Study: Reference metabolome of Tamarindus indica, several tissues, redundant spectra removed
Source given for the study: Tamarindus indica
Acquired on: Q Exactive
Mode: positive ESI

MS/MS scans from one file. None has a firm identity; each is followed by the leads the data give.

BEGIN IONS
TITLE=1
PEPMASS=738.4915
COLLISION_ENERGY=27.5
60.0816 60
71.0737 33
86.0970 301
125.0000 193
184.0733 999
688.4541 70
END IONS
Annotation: Tentative formulas, best first: C37H73NO11P+ (score 0.58, explains 86%); C42H69NNaO8+ (score 0.09, explains 86%). Assuming C37H73NO11P+: peaks explained: 688.4541 C36H67NO9P+, 184.0733 C5H15NO4P+, 125.0000 C2H6O4P+, 86.0970 C5H12N+, 60.0816 C3H10N+. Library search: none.

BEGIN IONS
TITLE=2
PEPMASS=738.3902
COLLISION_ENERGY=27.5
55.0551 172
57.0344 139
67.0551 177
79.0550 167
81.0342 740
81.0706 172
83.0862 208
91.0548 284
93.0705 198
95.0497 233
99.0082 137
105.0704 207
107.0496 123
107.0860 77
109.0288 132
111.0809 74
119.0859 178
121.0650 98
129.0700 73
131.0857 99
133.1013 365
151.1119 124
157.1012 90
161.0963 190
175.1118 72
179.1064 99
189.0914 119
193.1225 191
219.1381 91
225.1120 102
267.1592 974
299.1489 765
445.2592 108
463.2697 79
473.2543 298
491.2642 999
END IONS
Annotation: Tentative composition C34H60NO16+.
Fragment ions: m/z 299.1489 C15H23O6+; m/z 267.1592 C15H23O4+; m/z 225.1120 C12H17O4+; m/z 219.1381 C14H19O2+; m/z 193.1225 C12H17O2+; m/z 189.0914 C12H13O2+; m/z 179.1064 C11H15O2+; m/z 175.1118 C12H15O+; m/z 161.0963 C11H13O+; m/z 157.1012 C12H13+; m/z 151.1119 C10H15O+; m/z 133.1013 C10H13+; m/z 131.0857 C10H11+; m/z 129.0700 C10H9+; m/z 121.0650 C8H9O+; m/z 119.0859 C9H11+; m/z 111.0809 C7H11O+; m/z 109.0288 C6H5O2+; m/z 107.0860 C8H11+; m/z 107.0496 C7H7O+; m/z 105.0704 C8H9+; m/z 99.0082 C4H3O3+; m/z 95.0497 C6H7O+; m/z 93.0705 C7H9+; m/z 91.0548 C7H7+; m/z 83.0862 C6H11+; m/z 81.0706 C6H9+; m/z 81.0342 C5H5O+; m/z 79.0550 C6H7+; m/z 67.0551 C5H7+; m/z 57.0344 C3H5O+; m/z 55.0551 C4H7+

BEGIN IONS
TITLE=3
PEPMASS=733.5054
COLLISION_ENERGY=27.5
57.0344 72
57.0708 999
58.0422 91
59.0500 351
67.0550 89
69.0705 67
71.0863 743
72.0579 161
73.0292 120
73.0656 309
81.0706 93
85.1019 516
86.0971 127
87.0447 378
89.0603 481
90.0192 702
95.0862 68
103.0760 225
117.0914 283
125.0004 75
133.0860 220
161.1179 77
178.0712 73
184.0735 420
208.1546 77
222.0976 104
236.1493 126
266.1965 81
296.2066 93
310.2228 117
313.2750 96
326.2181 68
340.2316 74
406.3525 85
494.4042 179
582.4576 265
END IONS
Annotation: By mass alone: 161.1179 C8H17O3+, 133.0860 C6H13O3+, 117.0914 C6H13O2+, 89.0603 C4H9O2+. Often a marker: 133.0860 (polyethylene glycol unit), 89.0603 (polyethylene glycol unit); isomers are possible. No formula scored well. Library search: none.

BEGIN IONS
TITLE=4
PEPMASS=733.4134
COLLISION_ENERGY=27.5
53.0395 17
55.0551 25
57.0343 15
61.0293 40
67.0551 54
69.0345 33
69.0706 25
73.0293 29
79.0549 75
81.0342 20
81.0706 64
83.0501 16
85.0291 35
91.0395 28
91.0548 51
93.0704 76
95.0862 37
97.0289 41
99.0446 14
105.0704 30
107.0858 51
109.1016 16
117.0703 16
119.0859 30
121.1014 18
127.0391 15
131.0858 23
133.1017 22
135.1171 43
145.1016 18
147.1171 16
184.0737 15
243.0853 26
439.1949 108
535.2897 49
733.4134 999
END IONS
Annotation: Ion C38H62NaO12+, likely [M+Na]+ of C38H62O12; structure open.
Fragment ions: m/z 733.4134 C38H62NaO12+ precursor; m/z 439.1949 C20H32NaO9+; m/z 243.0853 C9H16NaO6+; m/z 184.0737 C9H12O4+•; m/z 147.1171 C11H15+; m/z 145.1016 C11H13+; m/z 135.1171 C10H15+; m/z 133.1017 C10H13+; m/z 131.0858 C10H11+; m/z 127.0391 C6H7O3+; m/z 121.1014 C9H13+; m/z 119.0859 C9H11+; m/z 117.0703 C9H9+; m/z 109.1016 C8H13+; m/z 107.0858 C8H11+; m/z 105.0704 C8H9+; m/z 99.0446 C5H7O2+; m/z 97.0289 C5H5O2+; m/z 95.0862 C7H11+; m/z 93.0704 C7H9+; m/z 91.0548 C7H7+; m/z 91.0395 C3H7O3+; m/z 85.0291 C4H5O2+; m/z 83.0501 C5H7O+; m/z 81.0706 C6H9+; m/z 81.0342 C5H5O+; m/z 79.0549 C6H7+; m/z 73.0293 C3H5O2+; m/z 69.0706 C5H9+; m/z 69.0345 C4H5O+; m/z 67.0551 C5H7+; m/z 61.0293 C2H5O2+; m/z 57.0343 C3H5O+; m/z 55.0551 C4H7+; m/z 53.0395 C4H5+

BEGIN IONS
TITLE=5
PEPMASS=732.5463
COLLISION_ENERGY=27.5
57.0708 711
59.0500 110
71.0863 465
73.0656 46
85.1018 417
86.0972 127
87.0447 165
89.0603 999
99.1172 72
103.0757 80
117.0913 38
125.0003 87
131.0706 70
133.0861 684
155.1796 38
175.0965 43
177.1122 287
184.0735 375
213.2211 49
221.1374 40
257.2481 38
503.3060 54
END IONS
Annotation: By mass alone: 133.0861 C6H13O3+, 131.0706 C6H11O3+, 103.0757 C5H11O2+, 99.1172 C7H15+, 89.0603 C4H9O2+. Often a marker: 133.0861 (polyethylene glycol unit), 89.0603 (polyethylene glycol unit); isomers are possible. No formula scored well. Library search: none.

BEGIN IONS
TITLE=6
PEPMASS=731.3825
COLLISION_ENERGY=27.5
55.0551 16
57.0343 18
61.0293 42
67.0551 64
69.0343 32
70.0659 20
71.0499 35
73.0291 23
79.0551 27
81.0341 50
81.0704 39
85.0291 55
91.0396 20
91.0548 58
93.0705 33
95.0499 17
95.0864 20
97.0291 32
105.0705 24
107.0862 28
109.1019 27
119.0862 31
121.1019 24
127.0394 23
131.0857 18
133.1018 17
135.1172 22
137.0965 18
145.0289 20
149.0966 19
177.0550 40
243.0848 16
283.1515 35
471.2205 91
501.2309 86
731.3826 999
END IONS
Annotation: By mass alone: 149.0966 C10H13O+, 137.0965 C9H13O+, 135.1172 C10H15+, 133.1018 C10H13+, 131.0857 C10H11+, 127.0394 C6H7O3+, 105.0705 C8H9+, 91.0548 C7H7+, 81.0704 C6H9+. Often a marker: 91.0548 (benzyl or tropylium); isomers are possible. No formula scored well. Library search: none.

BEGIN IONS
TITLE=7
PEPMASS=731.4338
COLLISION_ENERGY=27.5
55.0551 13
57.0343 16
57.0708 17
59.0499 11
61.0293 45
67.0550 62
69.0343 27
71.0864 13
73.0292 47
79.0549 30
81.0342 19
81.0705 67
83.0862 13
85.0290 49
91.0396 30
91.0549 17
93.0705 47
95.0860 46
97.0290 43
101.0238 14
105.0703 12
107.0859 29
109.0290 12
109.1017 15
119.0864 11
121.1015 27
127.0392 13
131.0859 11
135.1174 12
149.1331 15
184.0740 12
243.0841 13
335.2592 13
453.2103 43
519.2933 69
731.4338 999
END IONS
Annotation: Ion C39H64NaO11+, likely [M+Na]+ of C39H64O11; structure open.
Fragment ions: m/z 731.4338 C39H64NaO11+ precursor; m/z 519.2933 C27H44NaO8+; m/z 453.2103 C21H34NaO9+; m/z 335.2592 C21H35O3+; m/z 243.0841 C9H16NaO6+; m/z 184.0740 C9H12O4+•; m/z 149.1331 C11H17+; m/z 135.1174 C10H15+; m/z 131.0859 C10H11+; m/z 127.0392 C6H7O3+; m/z 121.1015 C9H13+; m/z 119.0864 C9H11+; m/z 109.1017 C8H13+; m/z 109.0290 C6H5O2+; m/z 107.0859 C8H11+; m/z 105.0703 C8H9+; m/z 101.0238 C4H5O3+; m/z 97.0290 C5H5O2+; m/z 95.0860 C7H11+; m/z 93.0705 C7H9+; m/z 91.0549 C7H7+; m/z 91.0396 C3H7O3+; m/z 85.0290 C4H5O2+; m/z 83.0862 C6H11+; m/z 81.0705 C6H9+; m/z 81.0342 C5H5O+; m/z 79.0549 C6H7+; m/z 73.0292 C3H5O2+; m/z 71.0864 C5H11+; m/z 69.0343 C4H5O+; m/z 67.0550 C5H7+; m/z 61.0293 C2H5O2+; m/z 59.0499 C3H7O+; m/z 57.0708 C4H9+; m/z 57.0343 C3H5O+; m/z 55.0551 C4H7+

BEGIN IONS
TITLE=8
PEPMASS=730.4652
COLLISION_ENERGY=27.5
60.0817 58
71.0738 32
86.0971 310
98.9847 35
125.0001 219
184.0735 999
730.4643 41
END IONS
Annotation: Probably PC 30:4;O2, C38H69NO10P, as [M]+.
Fragment ions: m/z 730.4643 C38H69NO10P+ precursor; m/z 184.0735 C5H15NO4P+; m/z 125.0001 C2H6O4P+; m/z 86.0971 C5H12N+; m/z 60.0817 C3H10N+

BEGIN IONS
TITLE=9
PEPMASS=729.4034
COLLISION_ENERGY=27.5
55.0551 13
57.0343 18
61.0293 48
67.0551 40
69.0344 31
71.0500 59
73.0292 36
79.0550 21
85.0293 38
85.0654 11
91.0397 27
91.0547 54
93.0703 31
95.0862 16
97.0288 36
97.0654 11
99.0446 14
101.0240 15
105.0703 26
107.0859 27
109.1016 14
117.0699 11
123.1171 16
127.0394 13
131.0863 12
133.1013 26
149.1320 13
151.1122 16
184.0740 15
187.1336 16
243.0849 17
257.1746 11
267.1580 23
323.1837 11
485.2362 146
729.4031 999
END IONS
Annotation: Ion C35H62NaO14+, likely [M+Na]+ of C35H62O14; structure open.
Fragment ions: m/z 729.4031 C35H62NaO14+ precursor; m/z 485.2362 C22H38NaO10+; m/z 323.1837 C16H28NaO5+; m/z 267.1580 C13H24NaO4+; m/z 257.1746 C14H25O4+; m/z 243.0849 C9H16NaO6+; m/z 187.1336 C10H19O3+; m/z 184.0740 C9H12O4+•; m/z 151.1122 C10H15O+; m/z 149.1320 C11H17+; m/z 133.1013 C10H13+; m/z 131.0863 C10H11+; m/z 127.0394 C6H7O3+; m/z 123.1171 C9H15+; m/z 117.0699 C9H9+; m/z 109.1016 C8H13+; m/z 107.0859 C8H11+; m/z 105.0703 C8H9+; m/z 101.0240 C4H5O3+; m/z 99.0446 C5H7O2+; m/z 97.0654 C6H9O+; m/z 97.0288 C5H5O2+; m/z 95.0862 C7H11+; m/z 93.0703 C7H9+; m/z 91.0547 C7H7+; m/z 91.0397 C3H7O3+; m/z 85.0654 C5H9O+; m/z 85.0293 C4H5O2+; m/z 79.0550 C6H7+; m/z 73.0292 C3H5O2+; m/z 71.0500 C4H7O+; m/z 69.0344 C4H5O+; m/z 67.0551 C5H7+; m/z 61.0293 C2H5O2+; m/z 57.0343 C3H5O+; m/z 55.0551 C4H7+

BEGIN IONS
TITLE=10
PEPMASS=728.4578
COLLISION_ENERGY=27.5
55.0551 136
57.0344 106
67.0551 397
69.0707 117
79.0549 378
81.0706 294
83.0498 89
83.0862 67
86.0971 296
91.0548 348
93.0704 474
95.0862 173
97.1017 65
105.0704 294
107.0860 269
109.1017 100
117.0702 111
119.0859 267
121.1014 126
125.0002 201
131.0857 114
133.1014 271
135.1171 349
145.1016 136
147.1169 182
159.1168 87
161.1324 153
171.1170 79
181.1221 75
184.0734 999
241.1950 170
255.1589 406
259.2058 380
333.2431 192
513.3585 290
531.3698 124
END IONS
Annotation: By mass alone: 171.1170 C13H15+, 161.1324 C12H17+, 159.1168 C12H15+, 147.1169 C11H15+, 145.1016 C11H13+, 135.1171 C10H15+, 133.1014 C10H13+, 131.0857 C10H11+, 121.1014 C9H13+, 119.0859 C9H11+, 117.0702 C9H9+, 109.1017 C8H13+, 107.0860 C8H11+, 105.0704 C8H9+, 97.1017 C7H13+, 93.0704 C7H9+. No formula scored well. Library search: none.

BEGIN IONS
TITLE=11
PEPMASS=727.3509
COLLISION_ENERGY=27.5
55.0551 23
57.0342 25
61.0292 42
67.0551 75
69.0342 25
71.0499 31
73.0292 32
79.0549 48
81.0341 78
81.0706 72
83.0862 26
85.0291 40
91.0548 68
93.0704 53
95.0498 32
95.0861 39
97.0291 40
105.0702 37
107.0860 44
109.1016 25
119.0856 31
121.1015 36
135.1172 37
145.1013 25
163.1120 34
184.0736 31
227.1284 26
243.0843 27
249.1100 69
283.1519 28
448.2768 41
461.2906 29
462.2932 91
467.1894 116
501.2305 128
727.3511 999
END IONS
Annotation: By mass alone: 163.1120 C11H15O+, 145.1013 C11H13+, 135.1172 C10H15+, 121.1015 C9H13+, 119.0856 C9H11+, 109.1016 C8H13+, 107.0860 C8H11+, 105.0702 C8H9+, 95.0861 C7H11+, 93.0704 C7H9+, 91.0548 C7H7+. Often a marker: 91.0548 (benzyl or tropylium); isomers are possible. No formula scored well. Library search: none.

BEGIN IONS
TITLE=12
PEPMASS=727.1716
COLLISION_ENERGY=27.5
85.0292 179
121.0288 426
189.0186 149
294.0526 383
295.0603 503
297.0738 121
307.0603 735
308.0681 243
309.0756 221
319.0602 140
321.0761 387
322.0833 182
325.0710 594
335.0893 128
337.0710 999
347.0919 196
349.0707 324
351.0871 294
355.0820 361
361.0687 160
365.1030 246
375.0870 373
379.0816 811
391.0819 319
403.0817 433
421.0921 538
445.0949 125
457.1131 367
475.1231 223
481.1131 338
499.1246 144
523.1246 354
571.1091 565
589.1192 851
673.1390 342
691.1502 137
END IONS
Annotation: Ion C31H35O20+, likely [M+H]+ of C31H34O20; structure open.
Fragment ions: m/z 691.1502 C31H31O18+ loss of 2 H2O; m/z 673.1390 C31H29O17+ loss of 3 H2O; m/z 589.1192 C27H25O15+ loss of C4H10O5; m/z 499.1246 C25H23O11+; m/z 481.1131 C25H21O10+; m/z 475.1231 C23H23O11+; m/z 457.1131 C23H21O10+; m/z 421.0921 C23H17O8+; m/z 391.0819 C22H15O7+; m/z 379.0816 C21H15O7+; m/z 375.0870 C22H15O6+; m/z 365.1030 C21H17O6+; m/z 355.0820 C19H15O7+; m/z 351.0871 C20H15O6+; m/z 349.0707 C20H13O6+; m/z 347.0919 C21H15O5+; m/z 337.0710 C19H13O6+; m/z 325.0710 C18H13O6+; m/z 322.0833 C19H14O5+•; m/z 321.0761 C19H13O5+; m/z 319.0602 C19H11O5+; m/z 309.0756 C18H13O5+; m/z 308.0681 C18H12O5+•; m/z 307.0603 C18H11O5+; m/z 295.0603 C17H11O5+; m/z 294.0526 C17H10O5+•; m/z 121.0288 C7H5O2+; m/z 85.0292 C4H5O2+

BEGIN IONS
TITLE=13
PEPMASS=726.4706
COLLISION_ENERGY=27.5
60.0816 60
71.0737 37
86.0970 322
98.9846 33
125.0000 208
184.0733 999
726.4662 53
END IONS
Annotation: Tentative formulas, best first: C39H69NO9P+ (score 0.65, explains 81%). If right, neutral C39H68NO9P, [M+H]+. Assuming C39H69NO9P+: main product ions: 184.0733 C5H15NO4P+, 125.0000 C2H6O4P+, 86.0970 C5H12N+, 60.0816 C3H10N+. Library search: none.

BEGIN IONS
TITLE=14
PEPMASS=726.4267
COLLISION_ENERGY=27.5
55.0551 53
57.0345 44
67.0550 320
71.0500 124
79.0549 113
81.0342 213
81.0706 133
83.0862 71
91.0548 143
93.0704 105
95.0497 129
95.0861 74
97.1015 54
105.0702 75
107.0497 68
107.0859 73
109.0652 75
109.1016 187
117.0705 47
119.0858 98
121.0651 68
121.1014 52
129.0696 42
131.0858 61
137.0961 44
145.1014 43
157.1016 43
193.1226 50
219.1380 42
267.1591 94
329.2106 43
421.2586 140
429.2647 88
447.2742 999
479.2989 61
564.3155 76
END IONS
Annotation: By mass alone: 131.0858 C10H11+, 121.1014 C9H13+, 121.0651 C8H9O+, 119.0858 C9H11+, 109.1016 C8H13+, 109.0652 C7H9O+, 107.0859 C8H11+, 107.0497 C7H7O+, 105.0702 C8H9+, 97.1015 C7H13+, 95.0861 C7H11+, 95.0497 C6H7O+, 93.0704 C7H9+, 91.0548 C7H7+. No formula scored well. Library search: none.

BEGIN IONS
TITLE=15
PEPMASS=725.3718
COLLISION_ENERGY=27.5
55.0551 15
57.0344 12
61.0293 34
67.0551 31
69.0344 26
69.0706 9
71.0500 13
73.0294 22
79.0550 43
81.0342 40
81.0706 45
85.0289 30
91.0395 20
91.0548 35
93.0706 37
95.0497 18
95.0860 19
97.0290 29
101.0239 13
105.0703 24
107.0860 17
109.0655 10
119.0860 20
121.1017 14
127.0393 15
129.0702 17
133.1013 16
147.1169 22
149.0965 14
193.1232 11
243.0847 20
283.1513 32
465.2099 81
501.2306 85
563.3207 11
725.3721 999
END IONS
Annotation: Mass differences fit C6H10O5 to 563.3207. By mass alone: 149.0965 C10H13O+, 147.1169 C11H15+, 133.1013 C10H13+, 129.0702 C10H9+, 127.0393 C6H7O3+, 121.1017 C9H13+, 119.0860 C9H11+, 107.0860 C8H11+, 105.0703 C8H9+, 101.0239 C4H5O3+, 97.0290 C5H5O2+, 95.0860 C7H11+, 95.0497 C6H7O+, 91.0548 C7H7+, 91.0395 C3H7O3+, 85.0289 C4H5O2+. Often a marker: 91.0548 (benzyl or tropylium); isomers are possible. No formula scored well. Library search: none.

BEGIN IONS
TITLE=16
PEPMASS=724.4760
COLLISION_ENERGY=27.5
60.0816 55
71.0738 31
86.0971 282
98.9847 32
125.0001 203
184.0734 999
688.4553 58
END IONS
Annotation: Tentative formulas, best first: C36H71NO11P+ (score 0.55, explains 67%); C41H67NNaO8+ (score 0.08, explains 67%). Assuming C36H71NO11P+: assigned ions: 688.4553 C36H67NO9P+, 184.0734 C5H15NO4P+, 125.0001 C2H6O4P+, 86.0971 C5H12N+, 60.0816 C3H10N+. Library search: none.
